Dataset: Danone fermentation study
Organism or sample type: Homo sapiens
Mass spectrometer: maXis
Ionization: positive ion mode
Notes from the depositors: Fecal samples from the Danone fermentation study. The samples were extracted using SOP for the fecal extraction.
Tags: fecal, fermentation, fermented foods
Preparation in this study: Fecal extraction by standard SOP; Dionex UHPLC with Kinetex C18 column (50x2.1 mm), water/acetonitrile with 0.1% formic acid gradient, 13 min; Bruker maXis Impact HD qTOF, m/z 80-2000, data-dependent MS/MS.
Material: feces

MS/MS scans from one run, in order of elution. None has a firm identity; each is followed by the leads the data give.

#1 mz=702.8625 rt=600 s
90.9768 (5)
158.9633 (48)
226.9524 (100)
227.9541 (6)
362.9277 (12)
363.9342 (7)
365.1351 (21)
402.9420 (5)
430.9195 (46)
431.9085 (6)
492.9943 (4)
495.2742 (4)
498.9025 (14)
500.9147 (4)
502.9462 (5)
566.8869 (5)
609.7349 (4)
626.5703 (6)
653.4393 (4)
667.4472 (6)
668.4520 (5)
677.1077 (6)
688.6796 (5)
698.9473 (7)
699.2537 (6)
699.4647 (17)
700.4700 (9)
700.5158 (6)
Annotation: Probably not a sample metabolite as such: salt cluster ion, C10H6O16F6Na9+. This scan alone may not settle the call. (p = 0.82)

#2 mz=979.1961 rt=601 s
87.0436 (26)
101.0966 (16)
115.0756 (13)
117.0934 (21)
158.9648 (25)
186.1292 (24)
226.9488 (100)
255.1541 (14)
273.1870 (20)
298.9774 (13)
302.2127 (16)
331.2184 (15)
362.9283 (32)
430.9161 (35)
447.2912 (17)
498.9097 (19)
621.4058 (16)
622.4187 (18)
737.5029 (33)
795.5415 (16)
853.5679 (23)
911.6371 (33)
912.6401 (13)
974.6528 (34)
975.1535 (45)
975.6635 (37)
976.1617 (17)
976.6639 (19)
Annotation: Small ions: 115.0756 C6H11O2+, 101.0966 C6H13O+, 87.0436 C4H7O2+.

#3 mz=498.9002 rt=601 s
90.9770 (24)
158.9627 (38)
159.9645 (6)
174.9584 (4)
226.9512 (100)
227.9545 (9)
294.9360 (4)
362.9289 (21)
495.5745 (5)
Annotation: Reads as inorganic or metal-containing ion. (p = 0.80)

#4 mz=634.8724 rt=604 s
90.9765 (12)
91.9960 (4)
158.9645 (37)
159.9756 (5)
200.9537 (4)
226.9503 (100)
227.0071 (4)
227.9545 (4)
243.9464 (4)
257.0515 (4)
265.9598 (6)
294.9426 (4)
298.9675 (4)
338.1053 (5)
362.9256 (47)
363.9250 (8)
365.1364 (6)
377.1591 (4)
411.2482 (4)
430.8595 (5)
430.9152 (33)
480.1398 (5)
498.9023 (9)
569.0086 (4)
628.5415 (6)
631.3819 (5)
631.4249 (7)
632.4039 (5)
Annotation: Reads as inorganic or metal-containing ion. (p = 0.80)

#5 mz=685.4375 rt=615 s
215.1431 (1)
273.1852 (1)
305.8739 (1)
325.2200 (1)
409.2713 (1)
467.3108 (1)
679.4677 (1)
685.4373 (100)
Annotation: Ion formula probably C42H63NaO4P+. Another ion of the same compound would help confirm this.

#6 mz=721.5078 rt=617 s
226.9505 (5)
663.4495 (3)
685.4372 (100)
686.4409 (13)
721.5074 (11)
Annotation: Ion formula probably C44H70N2O4P+. Another ion of the same compound would help confirm this. Some main peaks are unassigned, so the spectrum may be mixed.

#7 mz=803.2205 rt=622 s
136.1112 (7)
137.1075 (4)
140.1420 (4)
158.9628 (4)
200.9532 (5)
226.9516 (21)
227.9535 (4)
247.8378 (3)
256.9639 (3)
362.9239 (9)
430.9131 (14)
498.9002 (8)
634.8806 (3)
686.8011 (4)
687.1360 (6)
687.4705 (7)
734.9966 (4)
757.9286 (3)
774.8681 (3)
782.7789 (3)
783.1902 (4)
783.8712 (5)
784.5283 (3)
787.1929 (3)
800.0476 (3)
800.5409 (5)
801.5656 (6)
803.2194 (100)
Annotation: Small ions: 137.1075 C8H13N2+, 136.1112 C9H14N+.

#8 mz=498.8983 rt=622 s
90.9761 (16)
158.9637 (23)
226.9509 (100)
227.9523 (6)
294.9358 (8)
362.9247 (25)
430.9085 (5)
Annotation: Reads as inorganic or metal-containing ion. (p = 0.80)

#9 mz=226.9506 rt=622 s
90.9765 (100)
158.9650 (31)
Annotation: Reads as inorganic or metal-containing ion. (p = 0.80)

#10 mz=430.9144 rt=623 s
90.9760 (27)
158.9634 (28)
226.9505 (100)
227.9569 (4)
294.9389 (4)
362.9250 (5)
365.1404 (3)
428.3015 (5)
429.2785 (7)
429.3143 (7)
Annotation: Reads as inorganic or metal-containing ion. (p = 0.80)

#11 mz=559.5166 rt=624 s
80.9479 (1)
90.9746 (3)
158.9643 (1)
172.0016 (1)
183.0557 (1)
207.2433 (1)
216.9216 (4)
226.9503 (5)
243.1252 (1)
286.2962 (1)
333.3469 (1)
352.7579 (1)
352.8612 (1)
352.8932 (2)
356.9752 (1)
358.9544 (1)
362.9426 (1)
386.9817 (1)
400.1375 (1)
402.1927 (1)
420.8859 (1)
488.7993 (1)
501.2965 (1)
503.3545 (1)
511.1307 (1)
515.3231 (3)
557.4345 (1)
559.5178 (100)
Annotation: Composition C34H68N2NaO2+; not identified further. Another ion of the same compound would help confirm this.

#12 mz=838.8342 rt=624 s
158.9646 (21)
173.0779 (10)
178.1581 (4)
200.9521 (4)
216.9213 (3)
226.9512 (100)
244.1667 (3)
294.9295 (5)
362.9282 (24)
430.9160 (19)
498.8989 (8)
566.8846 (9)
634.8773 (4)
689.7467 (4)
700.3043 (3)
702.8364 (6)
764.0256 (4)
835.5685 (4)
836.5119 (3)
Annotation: Probably not a sample metabolite as such: salt cluster ion, C9H8O17F12P2Na7+. (p = 0.76)

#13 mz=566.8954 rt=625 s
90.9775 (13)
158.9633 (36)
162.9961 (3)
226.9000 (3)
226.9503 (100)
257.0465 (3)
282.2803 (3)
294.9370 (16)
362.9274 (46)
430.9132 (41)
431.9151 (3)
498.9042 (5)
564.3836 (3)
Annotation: Reads as inorganic or metal-containing ion. (p = 0.80)

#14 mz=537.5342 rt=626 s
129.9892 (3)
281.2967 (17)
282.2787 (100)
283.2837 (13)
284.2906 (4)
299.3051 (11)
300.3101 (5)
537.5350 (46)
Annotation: Tentatively N-[2-(hexadecanoylamino)ethyl]hexadecanamide, CCCCCCCCCCCCCCCC(=O)NCCNC(=O)CCCCCCCCCCCCCCC or a related isomer (C34H68N2O2, [M+H]+). This scan alone may not settle the call. (p = 0.70).
Chance of each structure for C34H68N2O2 [M+H]+: 0.70 N-[2-(hexadecanoylamino)ethyl]hexadecanamide, CCCCCCCCCCCCCCCC(=O)NCCNC(=O)CCCCCCCCCCCCCCC; 0.30 other
Peaks: 282.2787: C18H36NO+; 299.3051: C18H39N2O+; 537.5350: precursor

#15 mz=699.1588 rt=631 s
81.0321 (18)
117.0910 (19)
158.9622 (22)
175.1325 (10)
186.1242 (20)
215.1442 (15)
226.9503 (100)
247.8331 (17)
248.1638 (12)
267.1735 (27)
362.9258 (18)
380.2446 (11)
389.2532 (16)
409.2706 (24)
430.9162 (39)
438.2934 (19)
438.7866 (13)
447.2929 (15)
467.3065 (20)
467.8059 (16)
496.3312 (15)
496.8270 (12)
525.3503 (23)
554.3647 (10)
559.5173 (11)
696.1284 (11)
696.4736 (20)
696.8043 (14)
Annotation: Small ions: 117.0910 C6H13O2+.

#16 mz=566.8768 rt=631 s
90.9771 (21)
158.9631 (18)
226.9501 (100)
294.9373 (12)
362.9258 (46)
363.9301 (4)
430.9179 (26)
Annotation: Reads as inorganic or metal-containing ion. (p = 0.80)

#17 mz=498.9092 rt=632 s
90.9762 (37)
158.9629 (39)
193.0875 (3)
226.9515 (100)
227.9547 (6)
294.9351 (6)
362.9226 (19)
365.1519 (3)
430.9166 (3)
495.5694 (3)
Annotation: Reads as inorganic or metal-containing ion. (p = 0.80)

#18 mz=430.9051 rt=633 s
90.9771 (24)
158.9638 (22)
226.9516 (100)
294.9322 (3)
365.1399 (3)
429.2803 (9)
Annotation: Reads as inorganic or metal-containing ion. (p = 0.80)

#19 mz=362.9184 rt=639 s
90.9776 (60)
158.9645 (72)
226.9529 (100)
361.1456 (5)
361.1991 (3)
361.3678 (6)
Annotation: Reads as inorganic or metal-containing ion. (p = 0.80)
